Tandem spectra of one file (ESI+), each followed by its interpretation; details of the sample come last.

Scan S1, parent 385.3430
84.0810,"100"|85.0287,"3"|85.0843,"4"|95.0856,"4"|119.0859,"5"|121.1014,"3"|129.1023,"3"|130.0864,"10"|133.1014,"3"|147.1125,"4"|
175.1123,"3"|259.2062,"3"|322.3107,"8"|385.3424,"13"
Assigned ions: 322.3107 C21H40NO+, 130.0864 C6H12NO2+, 84.0810 C5H10N+. C22H45N2O3+; most likely C22H44N2O3 as [M+H]+. No structure assigned. Class: Carboxylic acids and derivatives. Observed at 5.0 min.
Ranked candidates for C22H44N2O3 [M+H]+: 2-amino-6-(hexadecanoylamino)hexanoic acid, CCCCCCCCCCCCCCCC(=O)NCCCCC(N)C(=O)O, p=0.18; Lys-C16:0, CCCCCCCCCCCCCCCC(=O)NC(CCCCN)C(=O)O, p=0.12; none of these, p=0.70

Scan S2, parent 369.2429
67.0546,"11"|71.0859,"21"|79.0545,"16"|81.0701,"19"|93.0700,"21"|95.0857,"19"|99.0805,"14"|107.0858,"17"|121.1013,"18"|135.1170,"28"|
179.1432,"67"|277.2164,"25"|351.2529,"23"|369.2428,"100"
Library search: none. Ranked ion formulas (unconfirmed): C24H33O3+ (90% of fragment height). Under C24H33O3+: fragment formulas: 277.2164 C18H29O2+, 179.1432 C12H19O+, 135.1170 C10H15+. Observed at 5.0 min.

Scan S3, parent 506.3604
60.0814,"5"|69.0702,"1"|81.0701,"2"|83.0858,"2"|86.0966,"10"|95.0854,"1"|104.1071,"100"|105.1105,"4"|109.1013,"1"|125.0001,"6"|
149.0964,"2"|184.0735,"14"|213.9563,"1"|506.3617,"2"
Fragments: 184.0735 C5H15NO4P+, 125.0001 C2H6O4P+, 104.1071 C5H14NO+, 86.0966 C5H12N+, 60.0814 C3H10N+. Probably LPC O-18:2, C26H52NO6P, as [M+H]+. Observed at 5.0 min.

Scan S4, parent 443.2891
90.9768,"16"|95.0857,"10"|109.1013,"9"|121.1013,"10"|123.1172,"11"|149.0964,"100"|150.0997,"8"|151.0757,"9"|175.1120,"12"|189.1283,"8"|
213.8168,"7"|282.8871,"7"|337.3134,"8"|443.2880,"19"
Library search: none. Ranked ion formulas (unconfirmed): C19H44N2O7P+ (58% of fragment height). Fragments with one fitting formula: 149.0964 C10H13O+, 123.1172 C9H15+, 121.1013 C9H13+. Observed at 5.1 min.

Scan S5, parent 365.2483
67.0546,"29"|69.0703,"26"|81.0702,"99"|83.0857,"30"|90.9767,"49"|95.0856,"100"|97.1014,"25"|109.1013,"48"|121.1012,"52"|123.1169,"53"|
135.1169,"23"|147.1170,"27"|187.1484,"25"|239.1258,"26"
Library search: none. Ranked ion formulas (unconfirmed): C25H33O2+ (86% of fragment height). Under C25H33O2+: assigned ions: 123.1169 C9H15+, 121.1012 C9H13+, 109.1013 C8H13+, 95.0856 C7H11+, 83.0857 C6H11+, 81.0702 C6H9+. Observed at 5.1 min.

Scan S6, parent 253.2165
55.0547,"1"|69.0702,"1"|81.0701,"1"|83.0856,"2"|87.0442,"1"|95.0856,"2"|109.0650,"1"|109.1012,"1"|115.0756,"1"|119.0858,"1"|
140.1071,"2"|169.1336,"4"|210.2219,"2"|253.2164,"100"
Main product ions: 109.1012 C8H13+, 95.0856 C7H11+, 83.0856 C6H11+, 81.0701 C6H9+. Tentative composition C16H29O2+. Observed at 5.1 min.

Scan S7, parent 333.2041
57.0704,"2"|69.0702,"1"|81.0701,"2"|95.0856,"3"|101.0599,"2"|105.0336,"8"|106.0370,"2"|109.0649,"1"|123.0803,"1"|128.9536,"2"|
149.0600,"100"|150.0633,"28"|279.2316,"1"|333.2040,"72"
Tentative composition C18H30NaO4+. The call may need more than this one scan. Observed at 5.2 min.

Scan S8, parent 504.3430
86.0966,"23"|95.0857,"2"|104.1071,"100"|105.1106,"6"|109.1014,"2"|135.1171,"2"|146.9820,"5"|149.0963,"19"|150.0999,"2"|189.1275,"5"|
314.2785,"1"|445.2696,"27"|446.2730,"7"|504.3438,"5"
A weak lead: LPC O-16:0, C24H52NO6P, [M+Na]+. Observed at 5.2 min.

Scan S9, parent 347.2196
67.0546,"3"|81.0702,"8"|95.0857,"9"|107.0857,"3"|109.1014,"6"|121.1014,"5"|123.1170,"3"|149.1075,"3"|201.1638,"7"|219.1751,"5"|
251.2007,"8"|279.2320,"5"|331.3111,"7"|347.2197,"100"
Assigned ions: 251.2007 C16H27O2+, 95.0857 C7H11+. Tentative composition C19H32NaO4+. Observed at 5.2 min.

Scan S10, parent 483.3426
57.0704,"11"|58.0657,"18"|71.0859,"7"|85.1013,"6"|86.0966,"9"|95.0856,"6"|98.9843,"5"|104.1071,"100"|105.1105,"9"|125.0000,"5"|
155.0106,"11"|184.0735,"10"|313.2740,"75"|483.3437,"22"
Tentative composition C26H47N2O6+. The call may need more than this one scan. Observed at 5.3 min.
Ranked candidates for C26H43NO6 [M+NH4]+: glycohyocholic acid, CC(CCC(=O)NCC(=O)O)C1CCC2C3C(O)C(O)C4CC(O)CCC4(C)C3CCC12C, p=0.07; CC(CCC(=O)NCC(=O)O)C1CCC2C3(O)CCC4CC(O)CCC4(C)C3CC(O)C12C, p=0.03; glycocholic acid, CC(CCC(=O)NCC(=O)O)C1CCC2C3C(O)CC4CC(O)CCC4(C)C3CC(O)C12C, p=0.03; none of these, p=0.87

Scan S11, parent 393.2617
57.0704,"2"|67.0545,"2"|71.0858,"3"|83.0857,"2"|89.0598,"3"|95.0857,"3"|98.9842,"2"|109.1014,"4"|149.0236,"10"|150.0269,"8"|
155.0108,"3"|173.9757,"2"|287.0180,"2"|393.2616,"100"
Tentative composition C21H38NaO5+. A better scan would help confirm this. Observed at 5.3 min.

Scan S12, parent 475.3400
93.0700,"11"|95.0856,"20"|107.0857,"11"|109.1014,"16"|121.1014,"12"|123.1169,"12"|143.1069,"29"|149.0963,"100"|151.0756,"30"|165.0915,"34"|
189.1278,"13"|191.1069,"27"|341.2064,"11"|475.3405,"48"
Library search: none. Ranked ion formulas (unconfirmed): C27H48NaO5+ (93% of fragment height). Fragments with one fitting formula: 165.0915 C10H13O2+, 151.0756 C9H11O2+, 149.0963 C10H13O+. Observed at 5.3 min.

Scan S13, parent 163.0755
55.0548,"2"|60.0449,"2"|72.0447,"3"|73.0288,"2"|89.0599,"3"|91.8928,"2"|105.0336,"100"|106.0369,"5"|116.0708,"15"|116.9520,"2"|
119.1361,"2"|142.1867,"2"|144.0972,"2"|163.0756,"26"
Composition C10H11O2+; not identified further. A better scan would help confirm this. Observed at 5.3 min.
Ranked candidates for C10H10O2 [M+H]+: Benzoylacetone, CC(=O)CC(=O)c1ccccc1, p=0.35; Allyl benzoate, C=CCOC(=O)c1ccccc1, p=0.16; none of these, p=0.49

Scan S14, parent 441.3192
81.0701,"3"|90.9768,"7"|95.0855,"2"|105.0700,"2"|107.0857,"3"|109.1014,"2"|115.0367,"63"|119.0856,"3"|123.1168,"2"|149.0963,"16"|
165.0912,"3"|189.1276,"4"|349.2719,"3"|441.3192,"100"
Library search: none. No formula scored well. Fragments with one fitting formula: 149.0963 C10H13O+. Observed at 5.5 min.

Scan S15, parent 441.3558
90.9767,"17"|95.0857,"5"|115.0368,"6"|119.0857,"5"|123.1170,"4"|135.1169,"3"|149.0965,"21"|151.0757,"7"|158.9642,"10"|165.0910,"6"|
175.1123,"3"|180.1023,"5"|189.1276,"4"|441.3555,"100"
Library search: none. No formula scored well. Fragments with one fitting formula: 151.0757 C9H11O2+, 149.0965 C10H13O+, 95.0857 C7H11+. Observed at 5.5 min.

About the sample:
Organism: Mus musculus
Instrument: Q Exactive
Preparation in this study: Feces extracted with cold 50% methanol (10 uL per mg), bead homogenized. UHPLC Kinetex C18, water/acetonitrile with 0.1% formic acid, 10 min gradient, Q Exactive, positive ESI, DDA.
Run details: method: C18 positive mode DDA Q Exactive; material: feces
Title: Maternal Infant Mouse Antibiotics
